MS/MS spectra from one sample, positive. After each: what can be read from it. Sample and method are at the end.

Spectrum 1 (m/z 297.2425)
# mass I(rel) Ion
91.054 64 C7H7+
109.101 102 C8H13+
122.097 116
123.116 66 C9H15+
137.057 62
138.029 46
148.076 68
163.148 41 C12H19+
198.796 48
209.981 42
218.103 62
237.060 40
243.211 89 C18H27+
251.237 352 C17H31O+
261.222 181 C18H29O+
279.232 999 C18H31O2+
280.235 88
297.241 590 C18H33O3+ precursor
Result: C18H33O3+; most likely C18H32O3 as [M+H]+. No structure assigned. (p = 0.86). tR 13.2 min.

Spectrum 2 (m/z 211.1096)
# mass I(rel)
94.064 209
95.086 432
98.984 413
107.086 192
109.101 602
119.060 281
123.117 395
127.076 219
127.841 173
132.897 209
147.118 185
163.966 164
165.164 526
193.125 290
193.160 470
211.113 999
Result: Tentative composition C8H20O4P+. A better scan would help confirm this. tR 13.7 min.

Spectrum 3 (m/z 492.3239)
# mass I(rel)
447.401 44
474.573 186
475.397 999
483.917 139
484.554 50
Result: Tentative composition C28H47NO4P+. This ion alone may not settle the call. Some main peaks are unassigned, so the spectrum may be mixed. tR 16.1 min.

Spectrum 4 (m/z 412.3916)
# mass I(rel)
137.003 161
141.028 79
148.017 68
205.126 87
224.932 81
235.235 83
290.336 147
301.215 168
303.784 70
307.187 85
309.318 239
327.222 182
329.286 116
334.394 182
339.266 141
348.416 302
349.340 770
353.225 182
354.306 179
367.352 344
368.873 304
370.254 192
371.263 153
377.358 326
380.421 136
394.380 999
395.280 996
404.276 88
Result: Mass differences fit H2O to 394.380. tR 20.4 min.

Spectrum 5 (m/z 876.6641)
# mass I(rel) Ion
97.101 73 C7H13+
111.117 53 C8H15+
117.091 142 C6H13O2+
131.070 67 C6H11O3+
133.086 999 C6H13O3+
175.097 41 C8H15O4+
177.112 331 C8H17O4+
221.139 40 C10H21O5+
Result: [M+NH4]+ of C44H90O15; a weak lead is CCCCCCCCCCCCCCCCOCCOCCOCCOCCOCCOCCOCCOCCOCCOCCOCCOCCOCCOCCO or something close to it. (p = 0.51). tR 24.7 min.
Ranked candidates for C44H90O15 [M+NH4]+: CCCCCCCCCCCCCCCCOCCOCCOCCOCCOCCOCCOCCOCCOCCOCCOCCOCCOCCOCCO, p=0.40 | not listed, p=0.60

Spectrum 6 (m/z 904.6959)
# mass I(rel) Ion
97.101 56 C7H13+
111.116 61
117.091 131 C6H13O2+
131.071 46 C6H11O3+
133.086 999 C6H13O3+
177.113 296 C8H17O4+
184.074 48
343.301 40 C24H39O+
368.916 41
384.980 41
405.697 40
510.040 42
539.390 44
617.798 44
Result: C46H98NO15+; most likely C46H94O15 as [M+NH4]+. No structure assigned. (p = 0.84). tR 30.0 min.
Ranked candidates for C46H94O15 [M+NH4]+: CCCCCCCCCCCCCCCCCCOCCOCCOCCOCCOCCOCCOCCOCCOCCOCCOCCOCCOCCOCCO, p=0.52 | not listed, p=0.48

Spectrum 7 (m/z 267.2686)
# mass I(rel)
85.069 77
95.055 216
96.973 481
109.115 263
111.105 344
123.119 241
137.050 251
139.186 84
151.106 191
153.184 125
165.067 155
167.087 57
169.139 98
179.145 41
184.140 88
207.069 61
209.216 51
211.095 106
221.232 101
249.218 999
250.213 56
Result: Tentative composition C18H35O+. This ion alone may not settle the call. Some main peaks are unassigned, so the spectrum may be mixed. tR 30.7 min.

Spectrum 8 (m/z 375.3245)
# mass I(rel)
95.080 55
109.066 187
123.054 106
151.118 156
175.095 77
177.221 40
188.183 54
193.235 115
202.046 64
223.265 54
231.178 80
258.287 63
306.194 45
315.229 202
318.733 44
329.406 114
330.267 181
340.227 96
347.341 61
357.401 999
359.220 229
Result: Tentative composition C23H44NaO2+. This ion alone may not settle the call. Some main peaks are unassigned, so the spectrum may be mixed. tR 36.1 min.

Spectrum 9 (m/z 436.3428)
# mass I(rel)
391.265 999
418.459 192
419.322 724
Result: Tentative composition C26H46NO4+. Some main peaks are unassigned, so the spectrum may be mixed. tR 36.8 min.

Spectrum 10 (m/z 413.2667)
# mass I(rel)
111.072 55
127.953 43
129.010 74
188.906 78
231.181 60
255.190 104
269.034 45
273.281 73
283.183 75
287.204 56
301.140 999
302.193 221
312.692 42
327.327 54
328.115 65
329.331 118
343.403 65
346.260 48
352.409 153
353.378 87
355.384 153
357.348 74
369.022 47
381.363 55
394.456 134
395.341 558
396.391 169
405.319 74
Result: Tentative composition C24H38NaO4+. Some main peaks are unassigned, so the spectrum may be mixed. tR 40.2 min.

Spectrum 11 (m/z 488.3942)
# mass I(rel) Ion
109.101 220 C8H13+
127.112 722 C8H15O+
233.117 75 C14H17O3+
327.253 999 C19H35O4+
376.214 57
Result: Tentative composition C27H54NO6+. tR 41.7 min.

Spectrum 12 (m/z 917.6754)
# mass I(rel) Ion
286.990 63
469.383 627
470.386 999 C27H52NO5+
471.440 584 C29H59O4+
Result: Tentative composition C53H94N2O8P+. (p = 0.51). tR 44.9 min.

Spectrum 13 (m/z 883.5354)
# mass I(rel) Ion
283.035 567 C10H13NaO6P+
601.704 329
623.614 999
641.717 40
798.682 47
865.780 44
Result: C45H81NaO13P+; most likely C45H81O13P as [M+Na]+. No structure assigned. Class: Glycerophospholipids. A better scan would help confirm this. (p = 0.90). tR 45.8 min.

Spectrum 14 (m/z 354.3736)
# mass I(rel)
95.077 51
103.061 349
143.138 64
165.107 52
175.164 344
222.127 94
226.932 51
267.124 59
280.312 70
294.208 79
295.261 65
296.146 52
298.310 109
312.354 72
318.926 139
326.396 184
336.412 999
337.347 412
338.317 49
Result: Mass differences fit NH3 to 337.347, C4H8 to 298.310. tR 48.8 min.

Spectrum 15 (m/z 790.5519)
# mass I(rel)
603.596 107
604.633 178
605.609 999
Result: Tentatively the lipid PS 36:2 (C42H78NO10P, [M+H]+). The selected precursor is its M+2 isotope peak. (p = 0.58). tR 50.1 min.

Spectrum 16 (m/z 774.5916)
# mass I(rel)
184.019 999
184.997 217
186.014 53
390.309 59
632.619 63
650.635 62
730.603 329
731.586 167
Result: Mass differences fit HNCO to 731.586, CO2 to 730.603. tR 56.2 min.

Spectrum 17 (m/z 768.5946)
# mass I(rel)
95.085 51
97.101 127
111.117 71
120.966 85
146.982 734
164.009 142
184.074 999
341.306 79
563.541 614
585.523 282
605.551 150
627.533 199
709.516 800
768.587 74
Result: Low-mass fragments fit 111.117 C8H15+, 97.101 C7H13+, 95.085 C7H11+. tR 60.7 min.

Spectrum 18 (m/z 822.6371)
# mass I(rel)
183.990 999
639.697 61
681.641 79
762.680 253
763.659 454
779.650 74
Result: Tentative composition C48H89NO7P+. tR 62.4 min.

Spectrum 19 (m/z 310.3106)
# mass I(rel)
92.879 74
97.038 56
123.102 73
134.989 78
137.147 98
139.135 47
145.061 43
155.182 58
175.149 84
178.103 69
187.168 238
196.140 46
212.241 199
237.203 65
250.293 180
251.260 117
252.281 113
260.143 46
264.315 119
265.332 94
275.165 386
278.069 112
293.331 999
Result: Tentative composition C20H40NO+. Some main peaks are unassigned, so the spectrum may be mixed. tR 63.9 min.

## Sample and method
Species: Homo sapiens
MS platform: LTQ Orbitrap Velos
Sample: treatment: mock infection (no virus); method: lipidomics LC-MS/MS, positive mode, HSS T3, LTQ Orbitrap Velos; material: primary lung fibroblasts; time: 36 h
Title: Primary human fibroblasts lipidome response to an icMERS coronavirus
